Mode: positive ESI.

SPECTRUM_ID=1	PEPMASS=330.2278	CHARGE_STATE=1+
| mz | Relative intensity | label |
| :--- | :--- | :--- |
| 81.071 | 5 | C6H9+ |
| 84.081 | 4 | C5H10N+ |
| 86.097 | 3 |  |
| 102.092 | 100 | C5H12NO+ |
| 103.095 | 6 |  |
| 116.071 | 3 |  |
| 118.087 | 3 |  |
| 123.117 | 19 | C9H15+ |
| 124.120 | 2 |  |
| 128.107 | 4 | C7H14NO+ |
| 129.055 | 5 | C6H9O3+ |
| 173.129 | 8 |  |
| 184.170 | 2 |  |
| 200.103 | 9 |  |
| 269.136 | 3 |  |
| 270.139 | 2 |  |
| 271.151 | 3 |  |
| 330.227 | 47 | C17H32NO5+ (precursor) |
END
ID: Likely formula C17H31NO5 ([M+H]+, ion C17H32NO5+). It comes off at 2.2 min.
Possible structures for C17H31NO5 [M+H]+ (probability): 0.20 CCOC(=O)CCC(=O)OC1CC(C)(C)N(CCO)C(C)(C)C1 (in silico); 0.03 CCOC(=O)CCC(=O)OC(C)N1C(C)(C)CC(O)CC1(C)C; 0.77 none of these

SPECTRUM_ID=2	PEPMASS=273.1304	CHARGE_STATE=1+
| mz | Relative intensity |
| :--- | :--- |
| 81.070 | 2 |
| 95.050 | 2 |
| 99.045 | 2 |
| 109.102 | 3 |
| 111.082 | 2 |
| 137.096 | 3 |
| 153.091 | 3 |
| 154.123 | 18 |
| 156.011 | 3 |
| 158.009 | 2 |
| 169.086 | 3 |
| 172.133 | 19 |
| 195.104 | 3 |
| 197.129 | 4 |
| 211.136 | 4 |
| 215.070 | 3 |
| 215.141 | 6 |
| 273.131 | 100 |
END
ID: By mass alone: 154.123 C9H16NO+, 137.096 C9H13O+, 109.102 C8H13+, 95.050 C6H7O+, 81.070 C6H9+. Formula: undetermined. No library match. It comes off at 2.2 min.

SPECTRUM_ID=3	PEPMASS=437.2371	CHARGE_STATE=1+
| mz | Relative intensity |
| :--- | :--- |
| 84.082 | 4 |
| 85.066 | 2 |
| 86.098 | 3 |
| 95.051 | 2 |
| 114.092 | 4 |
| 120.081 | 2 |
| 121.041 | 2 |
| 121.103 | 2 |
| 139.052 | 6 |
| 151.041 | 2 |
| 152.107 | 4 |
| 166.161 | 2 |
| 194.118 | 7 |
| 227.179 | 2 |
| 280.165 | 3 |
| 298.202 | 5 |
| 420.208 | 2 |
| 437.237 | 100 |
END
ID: By mass alone: 152.107 C9H14NO+, 120.081 C8H10N+, 114.092 C6H12NO+. Formula: undetermined. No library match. It comes off at 2.2 min.

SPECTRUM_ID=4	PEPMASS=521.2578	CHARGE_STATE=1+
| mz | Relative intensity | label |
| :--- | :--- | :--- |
| 85.029 | 2 | C4H5O2+ |
| 86.097 | 2 |  |
| 87.044 | 2 |  |
| 89.060 | 7 | C4H9O2+ |
| 97.029 | 1 |  |
| 115.039 | 2 |  |
| 120.081 | 2 |  |
| 133.050 | 1 |  |
| 133.086 | 4 | C6H13O3+ |
| 136.075 | 1 |  |
| 145.050 | 1 |  |
| 151.039 | 1 |  |
| 177.112 | 1 |  |
| 181.049 | 1 |  |
| 211.096 | 52 | C11H15O4+ |
| 212.100 | 4 |  |
| 267.157 | 1 |  |
| 521.257 | 100 | C22H42NaO12+ (precursor) |
END
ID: Tentative composition C22H42NaO12+. Another ion of the same compound would help confirm this. It comes off at 2.2 min.

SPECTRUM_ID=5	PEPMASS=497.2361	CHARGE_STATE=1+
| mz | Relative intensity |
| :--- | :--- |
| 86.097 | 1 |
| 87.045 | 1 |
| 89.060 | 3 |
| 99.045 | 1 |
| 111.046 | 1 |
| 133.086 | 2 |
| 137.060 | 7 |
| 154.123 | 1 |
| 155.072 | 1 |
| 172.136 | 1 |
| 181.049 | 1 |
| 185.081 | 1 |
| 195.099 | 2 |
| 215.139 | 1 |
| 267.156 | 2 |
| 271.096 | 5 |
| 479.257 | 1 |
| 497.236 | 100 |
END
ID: By mass alone: 154.123 C9H16NO+, 133.086 C6H13O3+, 99.045 C5H7O2+, 89.060 C4H9O2+, 86.097 C5H12N+. Formula: undetermined. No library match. It comes off at 2.2 min.

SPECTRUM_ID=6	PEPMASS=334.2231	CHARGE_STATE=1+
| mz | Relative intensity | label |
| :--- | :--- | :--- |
| 76.040 | 2 |  |
| 81.071 | 2 |  |
| 86.097 | 2 |  |
| 95.086 | 2 |  |
| 97.102 | 5 | C7H13+ |
| 99.044 | 1 |  |
| 107.086 | 3 |  |
| 109.102 | 2 |  |
| 121.101 | 2 |  |
| 125.096 | 6 | C8H13O+ |
| 187.148 | 2 |  |
| 201.112 | 2 |  |
| 205.159 | 2 |  |
| 215.128 | 100 | C11H19O4+ |
| 216.131 | 15 |  |
| 223.169 | 2 |  |
| 298.201 | 2 |  |
| 334.223 | 28 | C16H32NO6+ (precursor) |
END
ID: Tentative composition C16H32NO6+. This scan alone may not settle the call. It comes off at 2.3 min.

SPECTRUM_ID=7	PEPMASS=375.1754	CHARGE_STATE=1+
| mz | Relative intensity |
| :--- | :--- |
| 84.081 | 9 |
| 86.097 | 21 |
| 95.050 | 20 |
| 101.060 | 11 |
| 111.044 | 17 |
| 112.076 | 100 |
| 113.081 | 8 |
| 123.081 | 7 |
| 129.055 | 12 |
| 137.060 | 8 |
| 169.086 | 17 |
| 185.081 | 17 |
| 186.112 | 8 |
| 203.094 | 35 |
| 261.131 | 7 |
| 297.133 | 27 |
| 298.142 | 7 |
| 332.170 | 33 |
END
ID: Losses from the precursor: HNCO to 332.170. By mass alone: 129.055 C6H9O3+, 123.081 C8H11O+, 112.076 C6H10NO+, 111.044 C6H7O2+, 101.060 C5H9O2+, 95.050 C6H7O+, 86.097 C5H12N+, 84.081 C5H10N+. Formula candidates: C16H27N2O8+, score 0.17. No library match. It comes off at 2.3 min.

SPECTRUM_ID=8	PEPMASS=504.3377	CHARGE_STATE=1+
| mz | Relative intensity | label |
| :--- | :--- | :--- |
| 87.045 | 7 | C4H7O2+ |
| 89.060 | 100 | C4H9O2+ |
| 90.064 | 5 |  |
| 103.039 | 2 |  |
| 131.071 | 3 |  |
| 133.086 | 86 | C6H13O3+ |
| 134.089 | 6 |  |
| 175.097 | 3 |  |
| 177.112 | 31 | C8H17O4+ |
| 178.116 | 3 |  |
| 221.138 | 6 | C10H21O5+ |
| 239.149 | 2 |  |
| 283.175 | 3 |  |
| 327.200 | 2 |  |
| 415.253 | 3 |  |
| 459.280 | 26 | C20H43O11+ |
| 460.283 | 8 |  |
| 504.338 | 14 | C22H50NO11+ (precursor) |
END
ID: [M+NH4]+ of C22H46O11; best candidate, uncertain: CCOCCOCCOCCOCCOCCOCCOCCOCCOCCOCCO. Likely class: Organooxygen compounds. It comes off at 2.3 min.
Possible structures for C22H46O11 [M+NH4]+ (probability): 0.64 CCOCCOCCOCCOCCOCCOCCOCCOCCOCCOCCO; 0.03 OCCOCCOCCOCCOCCCCOCCOCCOCCOCCOCCO; 0.33 none of these

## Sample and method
Listed for the study as a whole: Homo sapiens, environmental samples
Acquired on: Orbitrap (Q-Exactive)
Study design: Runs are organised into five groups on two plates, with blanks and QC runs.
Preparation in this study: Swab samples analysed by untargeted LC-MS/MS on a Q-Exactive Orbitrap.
Run details: material: swab
